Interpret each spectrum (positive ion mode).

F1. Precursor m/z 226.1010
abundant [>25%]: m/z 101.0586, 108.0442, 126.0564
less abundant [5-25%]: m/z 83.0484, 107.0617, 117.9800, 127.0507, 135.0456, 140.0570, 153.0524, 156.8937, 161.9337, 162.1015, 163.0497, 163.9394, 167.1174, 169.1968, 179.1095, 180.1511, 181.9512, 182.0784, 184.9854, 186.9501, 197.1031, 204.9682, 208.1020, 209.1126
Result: Small ions: 108.0442 C6H6NO+. Retention time: 34 s.

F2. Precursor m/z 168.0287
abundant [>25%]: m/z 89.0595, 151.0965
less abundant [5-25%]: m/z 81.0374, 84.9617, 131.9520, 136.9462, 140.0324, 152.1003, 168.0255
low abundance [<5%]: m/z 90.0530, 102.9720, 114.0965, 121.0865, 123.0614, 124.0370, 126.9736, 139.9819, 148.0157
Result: Tentative composition C7H6NO4+. This spectrum alone may not be enough to confirm it. Much of the strong signal is not assigned to this ion. Retention time: 37 s.

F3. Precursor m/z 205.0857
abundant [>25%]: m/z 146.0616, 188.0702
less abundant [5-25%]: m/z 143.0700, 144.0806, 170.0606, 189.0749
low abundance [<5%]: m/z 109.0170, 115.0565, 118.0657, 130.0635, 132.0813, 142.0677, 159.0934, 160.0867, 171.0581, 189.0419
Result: Small ions: 144.0806 C10H10N+. Retention time: 107 s.

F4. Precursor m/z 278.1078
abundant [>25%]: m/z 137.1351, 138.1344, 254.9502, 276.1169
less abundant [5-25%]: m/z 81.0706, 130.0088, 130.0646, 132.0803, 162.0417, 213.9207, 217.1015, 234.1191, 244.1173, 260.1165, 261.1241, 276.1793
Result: Losses from the precursor: CO2 to 234.1191. Retention time: 118 s.

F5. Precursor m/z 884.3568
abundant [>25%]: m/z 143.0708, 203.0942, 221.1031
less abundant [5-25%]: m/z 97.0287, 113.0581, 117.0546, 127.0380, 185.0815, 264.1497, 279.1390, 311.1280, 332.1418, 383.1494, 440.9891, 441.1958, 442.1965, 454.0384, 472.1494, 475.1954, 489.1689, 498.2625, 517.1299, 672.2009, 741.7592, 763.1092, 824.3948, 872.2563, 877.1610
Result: Small ions: 117.0546 C5H9O3+, 97.0287 C5H5O2+. Retention time: 128 s.

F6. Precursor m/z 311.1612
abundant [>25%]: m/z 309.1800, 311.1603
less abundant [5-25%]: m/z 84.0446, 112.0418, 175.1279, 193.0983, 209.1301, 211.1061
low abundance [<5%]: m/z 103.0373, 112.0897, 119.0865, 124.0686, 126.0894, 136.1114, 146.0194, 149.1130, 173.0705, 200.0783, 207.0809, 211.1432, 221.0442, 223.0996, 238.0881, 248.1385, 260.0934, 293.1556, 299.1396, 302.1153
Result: Small ions: 84.0446 C4H6NO+. Retention time: 149 s.

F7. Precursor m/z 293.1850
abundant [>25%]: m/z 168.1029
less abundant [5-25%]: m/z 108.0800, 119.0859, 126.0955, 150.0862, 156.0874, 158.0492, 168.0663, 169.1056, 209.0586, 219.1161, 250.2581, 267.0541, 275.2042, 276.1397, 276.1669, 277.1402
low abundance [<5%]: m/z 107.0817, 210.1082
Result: Tentative composition C16H25N2O3+. A better scan would help confirm this. Estimated probability 0.62. Retention time: 228 s.
Fragment ions: 107.0817: C3H11N2O2+; 108.0800: C7H10N+; 119.0859: C9H11+; 168.0663: C8H10NO3+; 168.1029: C9H14NO2+

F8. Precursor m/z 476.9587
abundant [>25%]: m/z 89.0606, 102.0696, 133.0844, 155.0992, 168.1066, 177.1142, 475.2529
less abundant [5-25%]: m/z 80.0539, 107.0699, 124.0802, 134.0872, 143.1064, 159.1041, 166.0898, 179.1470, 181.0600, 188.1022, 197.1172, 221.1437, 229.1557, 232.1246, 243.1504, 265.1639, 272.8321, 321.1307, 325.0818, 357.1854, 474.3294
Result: Small ions: 143.1064 C8H15O2+, 107.0699 C4H11O3+. Retention time: 228 s.

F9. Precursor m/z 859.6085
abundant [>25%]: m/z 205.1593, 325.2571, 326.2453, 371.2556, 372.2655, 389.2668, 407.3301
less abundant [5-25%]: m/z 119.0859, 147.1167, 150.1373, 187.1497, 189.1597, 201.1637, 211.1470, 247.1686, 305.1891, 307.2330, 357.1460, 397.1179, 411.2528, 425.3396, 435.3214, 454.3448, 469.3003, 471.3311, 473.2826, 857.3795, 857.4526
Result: Small ions: 147.1167 C11H15+, 119.0859 C9H11+. Retention time: 313 s.

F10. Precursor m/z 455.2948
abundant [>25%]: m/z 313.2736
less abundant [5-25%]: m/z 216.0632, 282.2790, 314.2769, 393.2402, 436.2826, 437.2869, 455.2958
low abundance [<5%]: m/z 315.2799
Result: Tentatively the lipid LPE 16:0 (C21H44NO7P, [M+H]+). What was isolated is the M+1 isotope of that ion. Estimated probability 0.69. Retention time: 350 s.

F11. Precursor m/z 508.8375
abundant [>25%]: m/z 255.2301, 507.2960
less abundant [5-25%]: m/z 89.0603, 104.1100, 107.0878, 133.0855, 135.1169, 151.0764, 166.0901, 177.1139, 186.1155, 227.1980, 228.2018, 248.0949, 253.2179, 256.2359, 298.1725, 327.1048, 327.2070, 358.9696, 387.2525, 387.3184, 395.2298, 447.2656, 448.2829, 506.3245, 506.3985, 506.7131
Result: Small ions: 135.1169 C10H15+, 133.0855 C6H13O3+. Retention time: 405 s.

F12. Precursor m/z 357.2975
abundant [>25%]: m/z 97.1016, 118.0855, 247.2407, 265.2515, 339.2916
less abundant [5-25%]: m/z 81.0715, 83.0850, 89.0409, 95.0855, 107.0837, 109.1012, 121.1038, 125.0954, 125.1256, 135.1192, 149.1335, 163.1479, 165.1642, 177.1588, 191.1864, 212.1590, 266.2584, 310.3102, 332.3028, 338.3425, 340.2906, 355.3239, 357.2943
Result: Small ions: 109.1012 C8H13+, 97.1016 C7H13+, 95.0855 C7H11+. Retention time: 439 s.

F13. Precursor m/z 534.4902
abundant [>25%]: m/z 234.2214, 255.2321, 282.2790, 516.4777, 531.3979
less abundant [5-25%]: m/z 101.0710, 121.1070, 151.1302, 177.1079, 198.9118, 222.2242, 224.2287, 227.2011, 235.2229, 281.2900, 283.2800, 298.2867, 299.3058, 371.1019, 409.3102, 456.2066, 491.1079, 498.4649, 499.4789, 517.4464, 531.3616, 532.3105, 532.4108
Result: Tentatively the lipid Cer 34:3;O2 (C34H63NO3, [M+H]+). A better scan would help confirm this. Estimated probability 0.68. Retention time: 548 s.
Fragment ions: 227.2011: C14H27O2+; 234.2214: C16H28N+; 255.2321: C16H31O2+; 282.2790: C18H36NO+; 516.4777: C34H62NO2+

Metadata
Organism or sample type: Homo sapiens
Acquired on: maXis
Study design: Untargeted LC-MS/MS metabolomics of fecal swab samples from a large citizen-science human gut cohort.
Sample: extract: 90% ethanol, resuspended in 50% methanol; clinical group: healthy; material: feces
Study: AmericanGut3K dataset
MassIVE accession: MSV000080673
